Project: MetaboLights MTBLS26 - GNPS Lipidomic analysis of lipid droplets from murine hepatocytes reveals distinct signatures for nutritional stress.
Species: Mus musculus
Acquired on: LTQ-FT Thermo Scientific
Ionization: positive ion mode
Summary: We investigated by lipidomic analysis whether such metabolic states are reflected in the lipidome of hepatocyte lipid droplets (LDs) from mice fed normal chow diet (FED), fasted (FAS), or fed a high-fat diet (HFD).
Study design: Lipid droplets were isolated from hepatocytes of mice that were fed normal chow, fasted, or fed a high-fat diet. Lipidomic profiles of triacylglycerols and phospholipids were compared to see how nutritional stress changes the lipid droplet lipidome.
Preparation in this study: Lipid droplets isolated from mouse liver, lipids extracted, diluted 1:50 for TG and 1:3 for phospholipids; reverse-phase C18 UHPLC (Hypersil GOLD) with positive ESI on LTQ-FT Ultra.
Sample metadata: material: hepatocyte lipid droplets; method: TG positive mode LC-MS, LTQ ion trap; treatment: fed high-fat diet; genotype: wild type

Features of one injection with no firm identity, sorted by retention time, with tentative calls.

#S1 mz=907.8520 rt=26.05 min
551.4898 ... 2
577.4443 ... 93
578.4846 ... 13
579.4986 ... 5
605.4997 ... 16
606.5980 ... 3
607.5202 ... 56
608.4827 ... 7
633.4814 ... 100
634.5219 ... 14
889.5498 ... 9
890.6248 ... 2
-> Ion formula probably C57H112NO6+. The selected precursor is its M+1 isotope peak.

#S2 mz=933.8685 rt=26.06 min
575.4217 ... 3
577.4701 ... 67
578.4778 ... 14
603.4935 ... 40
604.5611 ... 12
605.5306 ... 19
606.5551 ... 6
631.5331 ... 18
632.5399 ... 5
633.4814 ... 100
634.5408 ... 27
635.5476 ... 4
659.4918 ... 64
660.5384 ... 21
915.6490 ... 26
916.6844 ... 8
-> Ion formula probably C59H114NO6+. The selected precursor is its M+1 isotope peak.

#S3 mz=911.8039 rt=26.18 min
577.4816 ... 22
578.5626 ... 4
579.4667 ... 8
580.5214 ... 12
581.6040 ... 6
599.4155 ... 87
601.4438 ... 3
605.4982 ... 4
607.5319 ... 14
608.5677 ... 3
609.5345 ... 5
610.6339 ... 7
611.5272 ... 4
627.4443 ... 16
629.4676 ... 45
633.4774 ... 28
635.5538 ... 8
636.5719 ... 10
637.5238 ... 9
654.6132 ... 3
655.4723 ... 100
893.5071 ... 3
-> Ion formula probably C59H107O6+. This ion alone may not settle the call. Some main peaks are unassigned, so the spectrum may be mixed.

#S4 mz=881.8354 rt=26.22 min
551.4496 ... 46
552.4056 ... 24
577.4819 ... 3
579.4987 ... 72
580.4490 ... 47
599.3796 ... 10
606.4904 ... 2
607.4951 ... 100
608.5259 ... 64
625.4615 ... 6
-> Ion formula probably C55H110NO6+. The selected precursor is its M+1 isotope peak.

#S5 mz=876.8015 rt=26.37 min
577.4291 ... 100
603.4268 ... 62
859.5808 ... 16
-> Ion formula probably C55H106NO6+. A better scan would help confirm this. Some main peaks are unassigned, so the spectrum may be mixed.

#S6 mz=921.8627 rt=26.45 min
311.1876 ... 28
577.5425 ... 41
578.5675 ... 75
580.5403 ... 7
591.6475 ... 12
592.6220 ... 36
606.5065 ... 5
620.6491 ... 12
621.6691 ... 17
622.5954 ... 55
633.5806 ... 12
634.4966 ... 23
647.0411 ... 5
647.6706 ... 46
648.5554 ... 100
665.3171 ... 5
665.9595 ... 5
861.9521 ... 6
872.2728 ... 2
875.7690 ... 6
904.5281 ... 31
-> Ion formula probably C57H113N2O6+. This ion alone may not settle the call. Estimated probability 0.62.
Assigned peaks: 591.6475: C41H83O+; 621.6691: C41H85N2O+; 647.6706: C44H87O2+

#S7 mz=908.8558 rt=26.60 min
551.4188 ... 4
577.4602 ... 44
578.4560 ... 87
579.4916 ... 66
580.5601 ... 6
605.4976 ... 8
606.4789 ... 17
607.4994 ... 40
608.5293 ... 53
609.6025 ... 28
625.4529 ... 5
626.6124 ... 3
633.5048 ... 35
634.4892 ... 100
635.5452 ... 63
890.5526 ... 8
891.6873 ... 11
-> Ion formula probably C57H112NO6+. The selected precursor is its M+2 isotope peak.

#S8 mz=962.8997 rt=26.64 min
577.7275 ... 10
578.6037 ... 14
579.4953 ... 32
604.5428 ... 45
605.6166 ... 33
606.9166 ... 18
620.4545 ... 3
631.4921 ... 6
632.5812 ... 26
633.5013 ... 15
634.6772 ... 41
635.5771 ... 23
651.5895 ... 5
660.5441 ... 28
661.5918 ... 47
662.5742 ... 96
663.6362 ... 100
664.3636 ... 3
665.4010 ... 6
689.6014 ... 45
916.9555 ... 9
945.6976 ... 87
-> Ion formula probably C61H118NO6+. The selected precursor is its M+2 isotope peak.

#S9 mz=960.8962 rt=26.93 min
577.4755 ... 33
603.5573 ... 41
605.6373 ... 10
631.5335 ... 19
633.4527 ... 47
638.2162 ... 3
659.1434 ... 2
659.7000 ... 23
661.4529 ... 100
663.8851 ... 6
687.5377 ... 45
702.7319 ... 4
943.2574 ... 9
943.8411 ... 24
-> Ion formula probably C61H118NO6+. A better scan would help confirm this. Some main peaks are unassigned, so the spectrum may be mixed.

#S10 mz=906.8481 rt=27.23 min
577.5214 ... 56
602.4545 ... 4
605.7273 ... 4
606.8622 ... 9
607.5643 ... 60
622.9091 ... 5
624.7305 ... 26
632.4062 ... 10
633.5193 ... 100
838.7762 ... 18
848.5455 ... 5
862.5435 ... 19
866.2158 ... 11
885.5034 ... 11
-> Ion formula C57H112NO6+; adduct and structure open.

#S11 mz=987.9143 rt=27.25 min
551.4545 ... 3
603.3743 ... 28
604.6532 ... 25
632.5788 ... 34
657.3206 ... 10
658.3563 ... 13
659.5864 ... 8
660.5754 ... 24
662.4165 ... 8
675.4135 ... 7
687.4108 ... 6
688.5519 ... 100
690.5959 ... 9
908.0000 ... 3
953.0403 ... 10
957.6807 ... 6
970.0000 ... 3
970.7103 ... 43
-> Ion formula probably C63H120NO6+. The selected precursor is its M+1 isotope peak.

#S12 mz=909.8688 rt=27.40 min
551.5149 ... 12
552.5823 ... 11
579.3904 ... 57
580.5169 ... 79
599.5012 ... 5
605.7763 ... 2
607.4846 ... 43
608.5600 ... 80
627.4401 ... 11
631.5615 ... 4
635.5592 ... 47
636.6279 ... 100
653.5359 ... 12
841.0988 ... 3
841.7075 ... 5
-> Ion formula probably C57H114NO6+. The selected precursor is its M+1 isotope peak.

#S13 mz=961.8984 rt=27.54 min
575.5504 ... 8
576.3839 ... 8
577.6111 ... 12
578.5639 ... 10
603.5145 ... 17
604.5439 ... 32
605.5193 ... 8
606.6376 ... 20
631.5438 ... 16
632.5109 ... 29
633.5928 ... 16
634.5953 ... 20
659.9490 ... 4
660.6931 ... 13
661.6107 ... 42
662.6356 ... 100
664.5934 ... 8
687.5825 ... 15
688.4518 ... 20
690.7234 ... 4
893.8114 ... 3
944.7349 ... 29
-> Ion formula probably C61H118NO6+. The selected precursor is its M+1 isotope peak.

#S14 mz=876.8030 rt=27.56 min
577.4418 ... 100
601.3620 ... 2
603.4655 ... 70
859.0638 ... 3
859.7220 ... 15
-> Ion formula probably C55H106NO6+. A better scan would help confirm this. Some main peaks are unassigned, so the spectrum may be mixed.

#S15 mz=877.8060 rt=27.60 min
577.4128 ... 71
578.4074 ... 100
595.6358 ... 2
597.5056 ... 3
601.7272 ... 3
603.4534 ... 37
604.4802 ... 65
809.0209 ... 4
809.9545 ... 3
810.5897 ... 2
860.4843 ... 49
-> Ion formula probably C55H106NO6+. The selected precursor is its M+1 isotope peak.

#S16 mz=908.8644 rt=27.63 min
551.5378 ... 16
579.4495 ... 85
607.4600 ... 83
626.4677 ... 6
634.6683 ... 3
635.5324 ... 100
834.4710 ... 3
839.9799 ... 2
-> Ion formula C57H114NO6+; adduct and structure open. Some main peaks are unassigned, so the spectrum may be mixed.

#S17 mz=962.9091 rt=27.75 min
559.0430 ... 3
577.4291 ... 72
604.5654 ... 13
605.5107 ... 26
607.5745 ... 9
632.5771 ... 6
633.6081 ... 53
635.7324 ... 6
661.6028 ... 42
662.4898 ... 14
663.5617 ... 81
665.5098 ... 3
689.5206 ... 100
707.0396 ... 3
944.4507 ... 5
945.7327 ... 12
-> Ion formula probably C61H120NO6+. Some main peaks are unassigned, so the spectrum may be mixed.

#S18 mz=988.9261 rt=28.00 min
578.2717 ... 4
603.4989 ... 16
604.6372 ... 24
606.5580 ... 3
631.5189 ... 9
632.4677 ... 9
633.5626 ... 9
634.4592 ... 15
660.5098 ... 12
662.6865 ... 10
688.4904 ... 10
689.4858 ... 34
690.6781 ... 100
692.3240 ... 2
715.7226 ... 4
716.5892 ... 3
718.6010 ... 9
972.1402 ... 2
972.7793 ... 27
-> Ion formula probably C63H122NO6+. Estimated probability 0.76.
Assigned peaks: 604.6372: C41H82NO+; 662.6865: C44H88NO2+; 690.6781: C45H88NO3+

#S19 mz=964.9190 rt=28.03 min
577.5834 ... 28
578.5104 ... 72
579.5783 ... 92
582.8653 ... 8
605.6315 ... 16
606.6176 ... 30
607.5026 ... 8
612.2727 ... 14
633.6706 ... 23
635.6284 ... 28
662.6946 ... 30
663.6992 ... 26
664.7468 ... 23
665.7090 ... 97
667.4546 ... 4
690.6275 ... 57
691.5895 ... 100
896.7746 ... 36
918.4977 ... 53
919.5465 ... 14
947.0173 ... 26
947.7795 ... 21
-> Ion formula probably C61H120NO6+. The selected precursor is its M+2 isotope peak.

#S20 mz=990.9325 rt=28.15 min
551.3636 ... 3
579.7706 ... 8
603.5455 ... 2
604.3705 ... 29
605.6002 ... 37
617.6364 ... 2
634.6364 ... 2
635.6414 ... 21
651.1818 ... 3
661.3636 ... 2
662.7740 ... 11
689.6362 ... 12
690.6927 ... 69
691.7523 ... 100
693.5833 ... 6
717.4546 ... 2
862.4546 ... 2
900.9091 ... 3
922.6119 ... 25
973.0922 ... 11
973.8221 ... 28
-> Ion formula probably C63H122NO6+. The selected precursor is its M+2 isotope peak. Estimated probability 0.65.

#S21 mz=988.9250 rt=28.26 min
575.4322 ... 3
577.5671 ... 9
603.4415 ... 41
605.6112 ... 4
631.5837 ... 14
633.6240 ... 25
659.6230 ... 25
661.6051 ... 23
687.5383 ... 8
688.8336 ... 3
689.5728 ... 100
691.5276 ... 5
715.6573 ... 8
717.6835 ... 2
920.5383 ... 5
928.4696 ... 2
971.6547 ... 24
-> Ion formula probably C63H122NO6+. A better scan would help confirm this. Some main peaks are unassigned, so the spectrum may be mixed.

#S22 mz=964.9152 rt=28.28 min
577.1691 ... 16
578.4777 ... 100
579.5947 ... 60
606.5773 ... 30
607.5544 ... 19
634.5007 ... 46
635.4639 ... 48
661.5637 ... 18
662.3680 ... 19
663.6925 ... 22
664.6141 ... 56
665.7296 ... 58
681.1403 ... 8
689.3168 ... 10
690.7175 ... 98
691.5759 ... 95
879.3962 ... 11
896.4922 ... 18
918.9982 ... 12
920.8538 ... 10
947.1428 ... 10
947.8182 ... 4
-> Ion formula probably C61H120NO6+. The selected precursor is its M+2 isotope peak.
